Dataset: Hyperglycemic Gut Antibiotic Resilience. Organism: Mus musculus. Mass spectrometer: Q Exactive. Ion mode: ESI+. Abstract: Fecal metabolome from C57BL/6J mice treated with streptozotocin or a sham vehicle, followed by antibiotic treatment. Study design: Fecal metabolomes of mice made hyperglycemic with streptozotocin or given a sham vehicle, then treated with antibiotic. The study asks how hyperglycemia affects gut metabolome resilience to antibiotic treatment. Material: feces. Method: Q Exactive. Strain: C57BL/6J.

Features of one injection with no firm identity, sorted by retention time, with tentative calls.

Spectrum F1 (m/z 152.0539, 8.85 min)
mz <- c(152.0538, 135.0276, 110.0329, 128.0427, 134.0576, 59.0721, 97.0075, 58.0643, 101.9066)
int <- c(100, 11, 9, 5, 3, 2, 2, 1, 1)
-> Mass differences fit NH3 to 135.0276. Formula: undetermined. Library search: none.

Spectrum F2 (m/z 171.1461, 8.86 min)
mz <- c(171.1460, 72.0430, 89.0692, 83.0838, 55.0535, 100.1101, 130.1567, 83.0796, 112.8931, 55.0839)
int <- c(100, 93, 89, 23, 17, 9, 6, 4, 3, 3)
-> Low-mass fragments fit 72.0430 C3H6NO+. Formula: undetermined. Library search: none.

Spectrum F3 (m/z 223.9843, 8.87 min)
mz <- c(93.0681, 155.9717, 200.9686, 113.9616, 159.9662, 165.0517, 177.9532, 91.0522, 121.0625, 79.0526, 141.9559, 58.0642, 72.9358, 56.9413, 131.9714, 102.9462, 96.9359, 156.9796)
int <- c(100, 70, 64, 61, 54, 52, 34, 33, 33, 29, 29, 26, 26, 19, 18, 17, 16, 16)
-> Mass differences fit CH2O2 + H2O to 159.9662. Formula: undetermined. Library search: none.

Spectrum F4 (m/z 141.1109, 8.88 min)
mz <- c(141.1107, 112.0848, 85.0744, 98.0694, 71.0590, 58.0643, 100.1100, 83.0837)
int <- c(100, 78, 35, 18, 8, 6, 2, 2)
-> Low-mass fragments fit 71.0590 C3H7N2+, 58.0643 C3H8N+. Formula: undetermined. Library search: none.

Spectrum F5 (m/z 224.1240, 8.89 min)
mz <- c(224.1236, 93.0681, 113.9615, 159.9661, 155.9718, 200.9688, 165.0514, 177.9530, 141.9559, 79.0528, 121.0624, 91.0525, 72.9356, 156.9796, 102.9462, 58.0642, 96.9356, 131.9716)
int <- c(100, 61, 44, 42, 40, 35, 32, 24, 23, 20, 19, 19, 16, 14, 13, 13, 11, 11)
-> Low-mass fragments fit 58.0642 C3H8N+. Formula: undetermined. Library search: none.

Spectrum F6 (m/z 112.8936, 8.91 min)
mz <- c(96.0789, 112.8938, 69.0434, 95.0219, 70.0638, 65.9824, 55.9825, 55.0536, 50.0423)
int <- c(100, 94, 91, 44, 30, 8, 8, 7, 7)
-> Formula: undetermined. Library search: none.

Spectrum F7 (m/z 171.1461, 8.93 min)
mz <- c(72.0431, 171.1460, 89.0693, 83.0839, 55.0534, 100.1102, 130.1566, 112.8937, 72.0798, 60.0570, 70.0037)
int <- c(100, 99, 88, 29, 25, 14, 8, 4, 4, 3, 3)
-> Low-mass fragments fit 83.0839 C6H11+, 72.0431 C3H6NO+. Formula: undetermined. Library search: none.

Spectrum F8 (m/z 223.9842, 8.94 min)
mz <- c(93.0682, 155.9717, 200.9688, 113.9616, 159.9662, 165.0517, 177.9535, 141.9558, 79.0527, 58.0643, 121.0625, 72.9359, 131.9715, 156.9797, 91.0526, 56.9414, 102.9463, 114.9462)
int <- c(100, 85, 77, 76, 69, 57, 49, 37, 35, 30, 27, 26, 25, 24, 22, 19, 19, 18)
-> Mass differences fit CH2O2 + H2O to 159.9662. Formula: undetermined. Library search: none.

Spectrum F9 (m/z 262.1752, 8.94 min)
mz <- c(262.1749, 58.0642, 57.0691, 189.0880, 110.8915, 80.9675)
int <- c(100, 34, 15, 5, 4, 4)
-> C11H24N3O4+; most likely C11H23N3O4 as [M+H]+. No structure assigned. A better scan would help confirm this. (p = 0.71).
Annotated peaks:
- 57.0691: C4H9+
- 58.0642: C3H8N+
- 262.1749: C11H24N3O4+ (precursor)

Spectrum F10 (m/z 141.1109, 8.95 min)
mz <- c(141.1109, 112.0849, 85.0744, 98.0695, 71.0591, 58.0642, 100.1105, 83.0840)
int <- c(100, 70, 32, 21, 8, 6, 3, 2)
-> Low-mass fragments fit 85.0744 C4H9N2+, 71.0591 C3H7N2+, 58.0642 C3H8N+. Formula: undetermined. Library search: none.

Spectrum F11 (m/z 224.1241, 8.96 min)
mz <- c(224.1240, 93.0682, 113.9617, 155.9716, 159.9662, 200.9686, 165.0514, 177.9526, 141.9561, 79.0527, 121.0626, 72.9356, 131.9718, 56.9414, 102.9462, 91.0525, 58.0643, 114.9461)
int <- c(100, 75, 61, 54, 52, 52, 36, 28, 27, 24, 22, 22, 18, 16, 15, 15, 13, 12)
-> Low-mass fragments fit 58.0643 C3H8N+. Formula: undetermined. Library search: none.

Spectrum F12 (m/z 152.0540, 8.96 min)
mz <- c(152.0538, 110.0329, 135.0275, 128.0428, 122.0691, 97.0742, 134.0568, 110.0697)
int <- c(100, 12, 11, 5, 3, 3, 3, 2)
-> Best ion formula, uncertain: C4H10NO5+.

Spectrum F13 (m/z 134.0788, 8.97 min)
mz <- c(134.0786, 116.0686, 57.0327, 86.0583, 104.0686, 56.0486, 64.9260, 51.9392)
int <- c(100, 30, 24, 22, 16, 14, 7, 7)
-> Mass differences fit H2O to 116.0686, CH2O to 104.0686. Low-mass fragments fit 57.0327 C3H5O+, 56.0486 C3H6N+. Formula: undetermined. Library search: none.

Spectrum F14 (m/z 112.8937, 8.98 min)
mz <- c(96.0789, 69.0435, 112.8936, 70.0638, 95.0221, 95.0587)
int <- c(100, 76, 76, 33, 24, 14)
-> Formula: undetermined. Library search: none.

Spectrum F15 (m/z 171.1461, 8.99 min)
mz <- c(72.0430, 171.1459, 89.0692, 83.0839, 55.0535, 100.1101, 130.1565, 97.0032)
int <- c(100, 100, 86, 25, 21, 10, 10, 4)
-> Low-mass fragments fit 72.0430 C3H6NO+. Formula: undetermined. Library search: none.
